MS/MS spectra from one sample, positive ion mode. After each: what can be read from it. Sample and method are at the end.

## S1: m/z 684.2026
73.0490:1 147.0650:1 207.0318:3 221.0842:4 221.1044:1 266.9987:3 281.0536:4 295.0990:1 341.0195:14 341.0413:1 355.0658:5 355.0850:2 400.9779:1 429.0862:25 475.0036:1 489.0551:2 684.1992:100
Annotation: Likely siloxane background ion. It comes off at 492 s.

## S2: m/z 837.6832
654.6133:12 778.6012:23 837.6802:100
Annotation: Composition C47H95N2NaO6P+; not identified further. A better scan would help confirm this. It comes off at 493 s.

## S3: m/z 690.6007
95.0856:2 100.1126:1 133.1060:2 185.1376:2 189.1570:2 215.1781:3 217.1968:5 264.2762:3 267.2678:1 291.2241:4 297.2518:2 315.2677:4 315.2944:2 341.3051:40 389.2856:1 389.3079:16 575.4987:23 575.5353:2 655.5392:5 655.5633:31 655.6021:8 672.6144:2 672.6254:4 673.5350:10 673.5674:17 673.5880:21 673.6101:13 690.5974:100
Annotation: Best ion formula, uncertain: C41H81NNaO5+. This ion alone may not settle the call. It comes off at 510 s.

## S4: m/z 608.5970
236.2383:21[C16H30N+] 238.2493:3 250.2506:25 254.2861:4 337.2725:43 560.5790:2 572.5821:8 590.5840:100[C39H76NO2+ loss of H2O] 608.5975:26[C39H78NO3+ (precursor)]
Annotation: Tentatively the lipid Cer 39:1;O2 (C39H77NO3, [M+H]+). A better scan would help confirm this. It comes off at 499 s.

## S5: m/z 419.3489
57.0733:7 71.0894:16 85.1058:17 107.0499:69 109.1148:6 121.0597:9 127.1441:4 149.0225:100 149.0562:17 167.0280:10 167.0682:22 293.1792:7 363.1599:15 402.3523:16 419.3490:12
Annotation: Best ion formula, uncertain: C27H47O3+. Possibly formed in the source. It comes off at 496 s.

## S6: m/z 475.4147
57.0734:3 71.0890:2 107.0495:100[C7H7O+] 121.0639:6[C8H9O+] 147.0787:3 149.0594:96[C9H9O2+] 163.1104:28 167.0695:27[C9H11O3+] 205.1206:8 363.1705:4 419.2279:2 419.2508:2 419.3525:88[C27H47O3+ loss of C4H8] 475.4111:69[C31H55O3+ (precursor)]
Annotation: [M+H]+ of C31H54O3; a weak lead is octadecyl 3-(3-tert-butyl-4-hydroxyphenyl)propanoate, CCCCCCCCCCCCCCCCCCOC(=O)CCc1ccc(O)c(C(C)(C)C)c1 or something close to it. Class: Fatty Acyls. It comes off at 493 s.
Structure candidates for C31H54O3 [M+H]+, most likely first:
  octadecyl 3-(3-tert-butyl-4-hydroxyphenyl)propanoate, CCCCCCCCCCCCCCCCCCOC(=O)CCc1ccc(O)c(C(C)(C)C)c1 0.58
  tetradecyl 3-(3,5-ditert-butyl-4-hydroxyphenyl)propanoate, CCCCCCCCCCCCCCOC(=O)CCc1cc(C(C)(C)C)c(O)c(C(C)(C)C)c1 0.06
  octadecan-2-yl 3-(3-tert-butyl-4-hydroxyphenyl)propanoate, CCCCCCCCCCCCCCCCC(C)OC(=O)CCc1ccc(O)c(C(C)(C)C)c1 0.04
  octadecyl 3-(2-tert-butyl-4-hydroxyphenyl)propanoate, CCCCCCCCCCCCCCCCCCOC(=O)CCc1ccc(O)cc1C(C)(C)C 0.04
  none of these 0.28

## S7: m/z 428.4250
69.0726:3 81.0707:11[C6H9+] 88.1124:7[C5H14N+] 95.0858:8[C7H11+] 102.1291:9 107.0838:2 109.1012:8[C8H13+] 111.1178:2 121.1004:4[C9H13+] 123.1163:5[C9H15+] 135.1168:5[C10H15+] 137.1331:7[C10H17+] 149.1310:7 163.1479:4[C12H19+] 177.1638:6[C13H21+] 191.1756:5 191.1895:2 205.1958:4[C15H25+] 217.1912:2 219.2114:2[C16H27+] 231.2106:3[C17H27+] 245.2236:2 259.2405:3[C19H31+] 261.2574:4[C19H33+] 329.3236:5 411.2507:2 411.3968:20[C30H51+ loss of NH3] 428.4234:100[C30H54N+ (precursor)]
Annotation: Best ion formula, uncertain: C30H54N+. A better scan would help confirm this. It comes off at 517 s.
Structure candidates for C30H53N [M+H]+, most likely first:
  CCCNC1CCC2(C)C(=CCC3C2CCC2(C)C(C(C)CCCC(C)C)CCC32)C1 0.06
  CC(C)CCCC(C)C1CCC2C3CC=C4CC(NC(C)C)CCC4(C)C3CCC12C 0.06
  C=CCC1C(N)CCC2(C)C1CCC1C3CCC(C(C)CCCC(C)C)C3(C)CCC12 0.04
  CC(C)CCCC(C)C1CCC2C3CC=C4CC(C(C)(C)N)CCC4(C)C3CCC12C 0.04
  CC(C)C1CCC2(C)CCC3(C)C(CCC4C5(C)CCC(N)C(C)(C)C5CCC43C)C12 0.04
  none of these 0.76

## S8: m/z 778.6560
209.0114:1 221.0461:8 237.0370:1 387.2864:1 461.2873:2 461.3116:1 473.3263:11 479.3700:31[C29H51O5+] 481.4020:1 489.3308:1 491.3270:1 491.3720:2[C30H51O5+] 493.3773:1 505.3863:6[C31H53O5+] 573.4959:1 577.5091:4 579.5223:3 603.5272:9 701.5632:1 718.4702:2 718.5042:2 725.5974:4 725.6299:1 731.5901:1 743.6149:36[C47H83O6+ loss of H2O + NH3] 761.6263:5[C47H85O7+ loss of NH3] 761.6536:2 778.6525:100[C47H88NO7+ (precursor)]
Annotation: Best ion formula, uncertain: C47H88NO7+. It comes off at 502 s.

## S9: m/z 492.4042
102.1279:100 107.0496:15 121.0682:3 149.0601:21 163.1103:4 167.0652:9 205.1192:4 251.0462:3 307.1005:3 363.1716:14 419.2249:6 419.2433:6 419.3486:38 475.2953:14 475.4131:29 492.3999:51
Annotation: By mass alone: 107.0496 C7H7O+, 102.1279 C6H16N+. It comes off at 496 s.

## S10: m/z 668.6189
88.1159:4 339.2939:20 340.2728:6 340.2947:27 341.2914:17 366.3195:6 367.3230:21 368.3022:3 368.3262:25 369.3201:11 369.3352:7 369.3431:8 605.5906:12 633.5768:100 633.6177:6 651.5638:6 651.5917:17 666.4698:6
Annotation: Best ion formula, uncertain: C41H82NO5+. A better scan would help confirm this. It comes off at 510 s.

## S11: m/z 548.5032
107.0498:21[C7H7O+] 149.0592:43[C9H9O2+] 163.1108:8[C11H15O+] 167.0694:23[C9H11O3+] 205.1228:4 219.1737:4 419.3508:98[C27H47O3+] 475.4123:100[C31H55O3+ loss of C4H11N] 531.4766:16[C35H63O3+ loss of NH3] 548.5013:77[C35H66NO3+ (precursor)]
Annotation: Likely Irganox 1076, CCCCCCCCCCCCCCCCCCOC(=O)CCc1cc(C(C)(C)C)c(O)c(C(C)(C)C)c1 or a close isomer (C35H62O3, [M+NH4]+). Class: Fatty Acyls. It comes off at 491 s.
Structure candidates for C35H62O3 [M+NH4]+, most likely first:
  Irganox 1076, CCCCCCCCCCCCCCCCCCOC(=O)CCc1cc(C(C)(C)C)c(O)c(C(C)(C)C)c1 0.39
  octadecyl 3-(2,3-ditert-butyl-4-hydroxyphenyl)propanoate, CCCCCCCCCCCCCCCCCCOC(=O)CCc1ccc(O)c(C(C)(C)C)c1C(C)(C)C 0.03
  none of these 0.58

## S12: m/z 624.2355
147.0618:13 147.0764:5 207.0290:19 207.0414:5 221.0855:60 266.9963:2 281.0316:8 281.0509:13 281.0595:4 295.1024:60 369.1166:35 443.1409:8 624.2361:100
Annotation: Likely siloxane background ion. It comes off at 498 s.

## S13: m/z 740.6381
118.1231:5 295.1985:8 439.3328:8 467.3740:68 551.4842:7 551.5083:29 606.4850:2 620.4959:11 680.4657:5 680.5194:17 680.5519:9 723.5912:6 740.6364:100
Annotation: Composition C44H86NO7+; not identified further. A better scan would help confirm this. It comes off at 508 s.

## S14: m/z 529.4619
57.0709:1 119.0450:1 147.0440:10[C9H7O2+] 165.0533:16 203.1061:6[C13H15O2+] 219.1766:2 221.1176:16[C13H17O3+] 221.1425:1 235.1675:1 259.1695:22[C17H23O2+] 259.2070:1 277.1833:3 277.2000:1 417.3365:1[C27H45O3+] 473.3956:10[C31H53O3+ loss of C4H8] 487.4577:2 527.7669:1 529.4618:100[C35H61O3+ (precursor)]
Annotation: [M+H]+ of C35H60O3; a weak lead is CCCCCCCCCCCCCCCCCCOC(=O)C=Cc1cc(C(C)(C)C)c(O)c(C(C)(C)C)c1 or something close to it. It comes off at 506 s.
Structure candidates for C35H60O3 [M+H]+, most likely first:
  CCCCCCCCCCCCCCCCCCOC(=O)C=Cc1cc(C(C)(C)C)c(O)c(C(C)(C)C)c1 0.67
  none of these 0.33

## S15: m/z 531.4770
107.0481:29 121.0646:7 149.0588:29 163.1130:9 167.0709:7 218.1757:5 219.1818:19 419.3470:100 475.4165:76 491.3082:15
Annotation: Best ion formula, uncertain: C35H63O3+. It comes off at 496 s.

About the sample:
Organism or sample type: Homo sapiens
Study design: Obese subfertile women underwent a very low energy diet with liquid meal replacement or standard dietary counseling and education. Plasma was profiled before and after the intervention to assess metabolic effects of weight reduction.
Material: plasma
Title: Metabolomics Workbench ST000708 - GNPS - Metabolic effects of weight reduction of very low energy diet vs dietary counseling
